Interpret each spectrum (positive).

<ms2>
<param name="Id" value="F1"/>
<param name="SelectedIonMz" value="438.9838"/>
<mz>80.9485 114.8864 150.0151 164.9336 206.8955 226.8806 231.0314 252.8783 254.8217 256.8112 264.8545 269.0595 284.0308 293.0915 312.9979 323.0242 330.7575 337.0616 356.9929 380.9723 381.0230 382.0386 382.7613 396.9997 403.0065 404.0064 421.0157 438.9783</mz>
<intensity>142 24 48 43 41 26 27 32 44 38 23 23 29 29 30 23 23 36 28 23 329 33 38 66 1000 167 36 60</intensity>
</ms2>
Best ion formula, uncertain: C17H9Cl2F3N2NaO3+. RT = 14 s.
Fragment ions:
- 438.9783: C17H9Cl2F3N2NaO3+ precursor
- 403.0065: C17H8ClF3N2NaO3+ loss of HCl
- 381.0230: C17H9ClF3N2O3+ loss of ClNa

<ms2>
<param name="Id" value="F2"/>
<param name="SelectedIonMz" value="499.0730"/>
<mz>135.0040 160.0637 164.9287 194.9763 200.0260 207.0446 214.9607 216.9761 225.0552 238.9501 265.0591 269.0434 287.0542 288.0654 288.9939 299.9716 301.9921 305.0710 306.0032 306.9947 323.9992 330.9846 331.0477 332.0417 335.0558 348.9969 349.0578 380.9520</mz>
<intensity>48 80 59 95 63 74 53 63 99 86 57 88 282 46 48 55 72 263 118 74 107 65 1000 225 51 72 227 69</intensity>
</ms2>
No formula scored well. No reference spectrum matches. RT = 21 s

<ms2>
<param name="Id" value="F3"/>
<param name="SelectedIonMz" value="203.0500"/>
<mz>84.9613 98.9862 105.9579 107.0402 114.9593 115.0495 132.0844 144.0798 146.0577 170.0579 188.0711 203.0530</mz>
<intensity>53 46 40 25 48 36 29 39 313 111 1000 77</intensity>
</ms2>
Likely calcium adduct ion: CaC8H16OCl+. RT = 91 s

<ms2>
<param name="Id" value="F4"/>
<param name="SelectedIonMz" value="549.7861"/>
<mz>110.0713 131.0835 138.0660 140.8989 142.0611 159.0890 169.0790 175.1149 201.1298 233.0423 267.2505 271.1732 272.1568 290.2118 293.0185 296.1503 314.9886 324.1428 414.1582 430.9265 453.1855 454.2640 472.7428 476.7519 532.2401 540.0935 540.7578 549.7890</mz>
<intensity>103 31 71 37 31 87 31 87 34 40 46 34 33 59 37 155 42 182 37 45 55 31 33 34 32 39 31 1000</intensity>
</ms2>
Small ions: 142.0611 C5H8N3O2+, 138.0660 C6H8N3O+, 110.0713 C5H8N3+. No formula scored well. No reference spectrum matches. RT = 148 s

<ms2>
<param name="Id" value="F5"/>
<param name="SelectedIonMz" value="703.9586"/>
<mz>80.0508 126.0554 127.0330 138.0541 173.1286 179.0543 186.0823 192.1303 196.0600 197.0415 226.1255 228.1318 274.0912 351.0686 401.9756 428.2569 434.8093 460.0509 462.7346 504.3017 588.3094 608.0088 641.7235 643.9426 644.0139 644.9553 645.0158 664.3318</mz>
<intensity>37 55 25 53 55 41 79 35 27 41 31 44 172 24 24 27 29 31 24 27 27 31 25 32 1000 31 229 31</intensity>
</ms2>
Small ions: 173.1286 C8H17N2O2+, 126.0554 C6H8NO2+. No formula scored well. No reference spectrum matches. RT = 151 s

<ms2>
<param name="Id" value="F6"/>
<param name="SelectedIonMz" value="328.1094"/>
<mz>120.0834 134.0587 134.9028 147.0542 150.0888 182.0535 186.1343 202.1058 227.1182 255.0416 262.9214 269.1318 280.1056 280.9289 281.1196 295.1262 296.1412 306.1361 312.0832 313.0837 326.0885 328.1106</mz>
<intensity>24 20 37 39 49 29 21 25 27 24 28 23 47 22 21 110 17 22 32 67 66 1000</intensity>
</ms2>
Best ion formula, uncertain: C17H18N3O2S+. This scan alone may not settle the call. RT = 166 s

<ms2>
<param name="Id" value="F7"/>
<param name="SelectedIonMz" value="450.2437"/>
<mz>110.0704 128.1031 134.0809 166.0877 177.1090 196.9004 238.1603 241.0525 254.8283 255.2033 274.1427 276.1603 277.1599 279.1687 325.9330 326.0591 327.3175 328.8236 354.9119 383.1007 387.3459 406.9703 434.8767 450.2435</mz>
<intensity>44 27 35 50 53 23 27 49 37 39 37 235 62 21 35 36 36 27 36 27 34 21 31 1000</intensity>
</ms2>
Small ions: 134.0809 C5H12NO3+, 110.0704 C5H8N3+. No formula scored well. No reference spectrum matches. RT = 173 s

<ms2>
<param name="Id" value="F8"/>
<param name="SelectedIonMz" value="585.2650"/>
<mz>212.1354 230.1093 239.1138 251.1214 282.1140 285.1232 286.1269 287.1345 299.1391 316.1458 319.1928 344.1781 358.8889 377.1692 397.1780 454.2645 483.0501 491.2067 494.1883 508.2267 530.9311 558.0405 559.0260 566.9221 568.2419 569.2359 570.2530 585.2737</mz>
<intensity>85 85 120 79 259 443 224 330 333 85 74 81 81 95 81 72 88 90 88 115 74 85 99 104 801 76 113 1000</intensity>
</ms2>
No formula scored well. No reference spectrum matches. RT = 175 s

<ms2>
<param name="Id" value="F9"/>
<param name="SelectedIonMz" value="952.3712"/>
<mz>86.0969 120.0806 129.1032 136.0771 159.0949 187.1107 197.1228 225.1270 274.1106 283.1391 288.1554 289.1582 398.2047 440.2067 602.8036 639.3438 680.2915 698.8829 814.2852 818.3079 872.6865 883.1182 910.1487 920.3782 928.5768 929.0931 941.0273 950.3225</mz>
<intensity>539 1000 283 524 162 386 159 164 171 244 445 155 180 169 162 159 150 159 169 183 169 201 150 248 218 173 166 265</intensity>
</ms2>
Small ions: 120.0806 C8H10N+, 86.0969 C5H12N+. No formula scored well. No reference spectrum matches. RT = 227 s

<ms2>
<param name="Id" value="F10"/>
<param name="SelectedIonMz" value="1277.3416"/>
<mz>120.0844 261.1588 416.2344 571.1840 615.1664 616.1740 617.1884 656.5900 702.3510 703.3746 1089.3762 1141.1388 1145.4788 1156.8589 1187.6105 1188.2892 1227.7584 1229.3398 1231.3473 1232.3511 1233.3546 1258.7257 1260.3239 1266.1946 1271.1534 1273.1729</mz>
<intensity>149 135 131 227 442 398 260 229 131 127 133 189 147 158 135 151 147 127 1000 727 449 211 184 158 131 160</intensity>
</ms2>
Mass differences fit CO2 to 1233.3546, CH4S to 1229.3398. No formula scored well. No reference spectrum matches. RT = 237 s

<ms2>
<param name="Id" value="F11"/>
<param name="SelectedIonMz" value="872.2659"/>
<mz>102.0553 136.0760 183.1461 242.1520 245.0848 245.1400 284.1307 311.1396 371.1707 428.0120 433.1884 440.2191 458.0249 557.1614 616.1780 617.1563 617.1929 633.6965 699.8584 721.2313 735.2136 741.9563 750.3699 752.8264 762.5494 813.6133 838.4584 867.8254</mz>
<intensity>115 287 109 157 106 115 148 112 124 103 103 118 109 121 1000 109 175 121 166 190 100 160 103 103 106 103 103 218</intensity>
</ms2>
Small ions: 136.0760 C8H10NO+, 102.0553 C4H8NO2+. No formula scored well. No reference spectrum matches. RT = 244 s

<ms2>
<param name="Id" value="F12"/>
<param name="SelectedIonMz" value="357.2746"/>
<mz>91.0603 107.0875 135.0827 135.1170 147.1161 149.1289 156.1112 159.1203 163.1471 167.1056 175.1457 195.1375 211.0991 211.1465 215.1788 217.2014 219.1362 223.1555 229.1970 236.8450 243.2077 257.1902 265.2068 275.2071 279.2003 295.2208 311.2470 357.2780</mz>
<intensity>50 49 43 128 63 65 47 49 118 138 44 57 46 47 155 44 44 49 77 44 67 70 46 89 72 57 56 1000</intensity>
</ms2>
Small ions: 147.1161 C11H15+, 135.1170 C10H15+. No formula scored well. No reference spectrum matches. RT = 248 s

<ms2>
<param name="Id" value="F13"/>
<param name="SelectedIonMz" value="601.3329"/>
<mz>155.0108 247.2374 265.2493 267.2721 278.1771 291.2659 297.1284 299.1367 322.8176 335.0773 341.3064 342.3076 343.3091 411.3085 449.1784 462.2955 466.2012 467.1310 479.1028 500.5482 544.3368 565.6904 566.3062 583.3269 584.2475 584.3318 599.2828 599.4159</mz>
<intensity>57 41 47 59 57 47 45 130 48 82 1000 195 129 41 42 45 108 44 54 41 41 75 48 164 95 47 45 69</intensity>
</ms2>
Probably LPI 18:0, C27H53O12P, as [M+H]+. RT = 286 s.
Fragment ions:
- 583.3269: C27H52O11P+ loss of H2O
- 449.1784: C16H34O12P+
- 411.3085: C24H43O5+
- 341.3064: C21H41O3+
- 297.1284: C22H17O+
- 155.0108: C3H8O5P+

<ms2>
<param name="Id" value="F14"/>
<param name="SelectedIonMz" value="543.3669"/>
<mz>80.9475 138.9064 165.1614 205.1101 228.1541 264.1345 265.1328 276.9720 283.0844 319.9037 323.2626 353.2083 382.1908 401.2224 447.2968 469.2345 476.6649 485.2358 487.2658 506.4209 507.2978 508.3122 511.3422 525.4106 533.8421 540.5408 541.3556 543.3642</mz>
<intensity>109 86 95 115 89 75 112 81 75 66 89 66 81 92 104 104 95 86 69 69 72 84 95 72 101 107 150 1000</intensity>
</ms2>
Best ion formula, uncertain: C31H52NaO6+. Another ion of the same compound would help confirm this. RT = 293 s

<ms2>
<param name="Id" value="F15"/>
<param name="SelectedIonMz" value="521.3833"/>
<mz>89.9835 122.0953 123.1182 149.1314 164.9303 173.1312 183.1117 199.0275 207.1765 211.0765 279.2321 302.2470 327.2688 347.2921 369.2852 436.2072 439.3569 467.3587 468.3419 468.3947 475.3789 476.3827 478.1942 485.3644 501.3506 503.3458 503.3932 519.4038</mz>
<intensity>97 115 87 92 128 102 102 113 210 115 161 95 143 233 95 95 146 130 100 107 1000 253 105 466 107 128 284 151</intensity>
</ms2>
Ion formula C31H53O6+; adduct and structure open. RT = 296 s

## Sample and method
Organism: Homo sapiens
Mass spectrometer: maXis
Data set: DrugMetabolism
Tags: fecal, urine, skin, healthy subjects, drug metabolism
